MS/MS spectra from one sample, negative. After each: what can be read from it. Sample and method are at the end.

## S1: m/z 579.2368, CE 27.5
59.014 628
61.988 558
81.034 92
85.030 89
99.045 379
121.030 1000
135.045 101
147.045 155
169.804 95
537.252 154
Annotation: Small ions: 99.045 C5H7O2-, 85.030 C4H5O2-, 81.034 C5H5O-, 59.014 C2H3O2-.

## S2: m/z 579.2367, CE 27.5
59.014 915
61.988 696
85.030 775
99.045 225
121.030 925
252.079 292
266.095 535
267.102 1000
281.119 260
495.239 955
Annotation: Small ions: 99.045 C5H7O2-, 85.030 C4H5O2-, 59.014 C2H3O2-.

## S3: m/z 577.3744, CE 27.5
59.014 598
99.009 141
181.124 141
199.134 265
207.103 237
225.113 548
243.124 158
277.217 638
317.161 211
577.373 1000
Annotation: The ion is C33H53O8-. Likely class: Fatty Acyls.

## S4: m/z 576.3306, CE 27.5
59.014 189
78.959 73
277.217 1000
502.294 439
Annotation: Likely formula C26H48NO7P ([M+CH3COO]-, ion C28H51NO9P-). Likely class: Glycerophospholipids.

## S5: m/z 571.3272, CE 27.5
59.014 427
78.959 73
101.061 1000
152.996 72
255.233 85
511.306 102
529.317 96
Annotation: Neutral losses: C2H4O2 to 511.306. Best ion formula, uncertain: C33H47O8-.

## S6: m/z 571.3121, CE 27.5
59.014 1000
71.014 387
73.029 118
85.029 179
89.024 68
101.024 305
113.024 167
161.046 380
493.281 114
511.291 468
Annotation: Neutral losses: C2H4O2 to 511.291. Best ion formula, uncertain: C29H47O11-.

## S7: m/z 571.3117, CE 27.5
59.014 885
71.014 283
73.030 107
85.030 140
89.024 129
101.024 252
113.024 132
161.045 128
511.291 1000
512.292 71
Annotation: Neutral losses: C2H4O2 to 511.291. Best ion formula, uncertain: C29H47O11-.

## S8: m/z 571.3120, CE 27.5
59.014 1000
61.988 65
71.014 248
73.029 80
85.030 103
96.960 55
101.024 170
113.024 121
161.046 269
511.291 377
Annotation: Neutral losses: C2H4O2 to 511.291. Best ion formula, uncertain: C29H47O11-.

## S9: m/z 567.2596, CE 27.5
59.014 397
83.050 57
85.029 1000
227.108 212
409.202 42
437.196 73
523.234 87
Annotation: Best ion formula, uncertain: C32H39O9-.

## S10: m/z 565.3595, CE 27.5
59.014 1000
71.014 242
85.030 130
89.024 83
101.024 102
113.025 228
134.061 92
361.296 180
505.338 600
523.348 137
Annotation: Small ions: 113.025 C5H5O3-, 101.024 C4H5O3-, 89.024 C3H5O3-, 85.030 C4H5O2-, 71.014 C3H3O2-, 59.014 C2H3O2-. Commonly read as 113.025 (hexuronic acid or hexose fragment), though other structures fit. Tentative formulas, best first: C28H53O11- 0.87.

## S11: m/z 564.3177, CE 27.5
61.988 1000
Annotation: Best ion formula, uncertain: C30H46NO9-.

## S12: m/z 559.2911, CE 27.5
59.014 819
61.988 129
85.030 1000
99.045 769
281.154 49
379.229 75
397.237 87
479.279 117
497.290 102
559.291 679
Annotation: Small ions: 99.045 C5H7O2-, 85.030 C4H5O2-, 59.014 C2H3O2-.

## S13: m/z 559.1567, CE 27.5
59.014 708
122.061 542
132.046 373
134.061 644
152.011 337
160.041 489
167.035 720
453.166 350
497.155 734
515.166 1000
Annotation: Small ions: 132.046 C8H6NO-, 122.061 C7H8NO-, 59.014 C2H3O2-.

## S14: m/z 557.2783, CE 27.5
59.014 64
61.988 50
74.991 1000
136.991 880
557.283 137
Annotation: Small ions: 59.014 C2H3O2-. Tentative formulas, best first: C28H45O9S- 0.22.

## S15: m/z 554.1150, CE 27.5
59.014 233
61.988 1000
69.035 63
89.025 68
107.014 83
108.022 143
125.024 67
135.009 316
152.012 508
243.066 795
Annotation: Small ions: 125.024 C6H5O3-, 89.025 C3H5O3-, 69.035 C4H5O-, 59.014 C2H3O2-.

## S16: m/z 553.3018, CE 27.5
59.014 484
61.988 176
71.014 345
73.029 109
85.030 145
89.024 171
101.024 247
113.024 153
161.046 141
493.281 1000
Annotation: Best ion formula, uncertain: C29H45O10-.

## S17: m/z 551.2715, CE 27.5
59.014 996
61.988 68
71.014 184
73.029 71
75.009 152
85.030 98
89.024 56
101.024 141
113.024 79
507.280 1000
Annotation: Likely formula C25H44O13 ([M-H]-, ion C25H43O13-).

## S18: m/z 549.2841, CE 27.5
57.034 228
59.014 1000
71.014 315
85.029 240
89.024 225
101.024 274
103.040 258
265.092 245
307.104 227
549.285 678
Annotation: Small ions: 103.040 C4H7O3-, 101.024 C4H5O3-, 89.024 C3H5O3-, 85.029 C4H5O2-, 71.014 C3H3O2-, 59.014 C2H3O2-, 57.034 C3H5O-. Commonly read as 89.024 (lactate), though other structures fit.

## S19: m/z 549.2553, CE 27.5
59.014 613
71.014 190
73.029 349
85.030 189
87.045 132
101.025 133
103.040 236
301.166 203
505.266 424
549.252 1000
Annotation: Neutral losses: CO2 to 505.266. Small ions: 103.040 C4H7O3-, 101.025 C4H5O3-, 87.045 C4H7O2-, 85.030 C4H5O2-, 73.029 C3H5O2-, 71.014 C3H3O2-, 59.014 C2H3O2-.

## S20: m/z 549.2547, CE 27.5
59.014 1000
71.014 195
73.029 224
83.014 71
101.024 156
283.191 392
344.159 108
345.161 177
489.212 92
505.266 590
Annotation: Neutral losses: CO2 to 505.266. Best ion formula, uncertain: C25H41O13-.

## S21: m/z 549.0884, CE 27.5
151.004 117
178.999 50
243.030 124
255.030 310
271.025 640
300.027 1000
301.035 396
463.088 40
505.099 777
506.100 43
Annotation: Neutral losses: CO2 to 505.099. Likely formula C24H22O15 ([M-H]-, ion C24H21O15-). Likely class: Flavonoids.
Structure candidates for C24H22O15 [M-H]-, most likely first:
- 30% Quercetin 3-O-malonylglucoside, O=C(O)CC(=O)OCC1OC(Oc2c(-c3ccc(O)c(O)c3)oc3cc(O)cc(O)c3c2=O)C(O)C(O)C1O
- 8% O=C(O)CC(=O)OC1C(Oc2c(-c3ccc(O)c(O)c3)oc3cc(O)cc(O)c3c2=O)OC(CO)C(O)C1O
- 6% O=C(O)CC(=O)OC1C(O)C(CO)OC(Oc2c(-c3ccc(O)c(O)c3)oc3cc(O)cc(O)c3c2=O)C1O
- 56% something else

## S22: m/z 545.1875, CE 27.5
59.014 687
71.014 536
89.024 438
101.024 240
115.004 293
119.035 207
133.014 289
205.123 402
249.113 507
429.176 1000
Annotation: Likely formula C24H34O14 ([M-H]-, ion C24H33O14-).

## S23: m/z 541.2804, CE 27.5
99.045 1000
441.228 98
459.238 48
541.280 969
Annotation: Likely formula C31H42O8 ([M-H]-, ion C31H41O8-).

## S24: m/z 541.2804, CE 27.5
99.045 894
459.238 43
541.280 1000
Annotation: Likely formula C31H42O8 ([M-H]-, ion C31H41O8-).

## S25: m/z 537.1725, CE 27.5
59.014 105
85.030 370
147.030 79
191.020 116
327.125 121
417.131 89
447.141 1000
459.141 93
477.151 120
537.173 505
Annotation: Small ions: 147.030 C5H7O5-, 85.030 C4H5O2-, 59.014 C2H3O2-.

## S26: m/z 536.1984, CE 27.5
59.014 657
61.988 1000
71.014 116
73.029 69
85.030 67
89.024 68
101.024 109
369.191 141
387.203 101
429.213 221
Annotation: Small ions: 101.024 C4H5O3-, 89.024 C3H5O3-, 85.030 C4H5O2-, 73.029 C3H5O2-, 71.014 C3H3O2-, 59.014 C2H3O2-.

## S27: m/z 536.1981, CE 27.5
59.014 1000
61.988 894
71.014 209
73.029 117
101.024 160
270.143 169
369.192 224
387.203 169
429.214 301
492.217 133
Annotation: Small ions: 101.024 C4H5O3-, 73.029 C3H5O2-, 71.014 C3H3O2-, 59.014 C2H3O2-.

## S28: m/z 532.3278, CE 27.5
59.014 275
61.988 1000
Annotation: Best ion formula, uncertain: C30H46NO7-.

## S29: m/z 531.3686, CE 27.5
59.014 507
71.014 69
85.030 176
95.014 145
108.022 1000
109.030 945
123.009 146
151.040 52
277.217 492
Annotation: Best ion formula, uncertain: C32H51O6-.

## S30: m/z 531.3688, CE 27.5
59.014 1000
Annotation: Best ion formula, uncertain: C32H51O6-.

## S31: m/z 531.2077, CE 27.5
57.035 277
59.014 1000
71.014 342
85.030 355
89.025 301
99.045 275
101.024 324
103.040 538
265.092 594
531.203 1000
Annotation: Small ions: 103.040 C4H7O3-, 101.024 C4H5O3-, 99.045 C5H7O2-, 89.025 C3H5O3-, 85.030 C4H5O2-, 71.014 C3H3O2-, 59.014 C2H3O2-, 57.035 C3H5O-. Commonly read as 89.025 (lactate), though other structures fit.

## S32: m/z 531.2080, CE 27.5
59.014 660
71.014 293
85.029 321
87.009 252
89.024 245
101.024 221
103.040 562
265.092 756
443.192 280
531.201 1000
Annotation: Small ions: 103.040 C4H7O3-, 101.024 C4H5O3-, 89.024 C3H5O3-, 87.009 C3H3O3-, 85.029 C4H5O2-, 71.014 C3H3O2-, 59.014 C2H3O2-. Commonly read as 89.024 (lactate), though other structures fit.

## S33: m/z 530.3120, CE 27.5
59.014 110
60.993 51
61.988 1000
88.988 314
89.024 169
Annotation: Best ion formula, uncertain: C30H44NO7-.

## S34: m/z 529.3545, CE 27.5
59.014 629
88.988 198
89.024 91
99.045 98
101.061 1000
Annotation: Best ion formula, uncertain: C32H49O6-.

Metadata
Organism listed for the study: Melia azedarach
Mass spectrometer: Q Exactive
Dataset: Reference metabolome of Melia azedarach, several tissues, redundant spectra removed
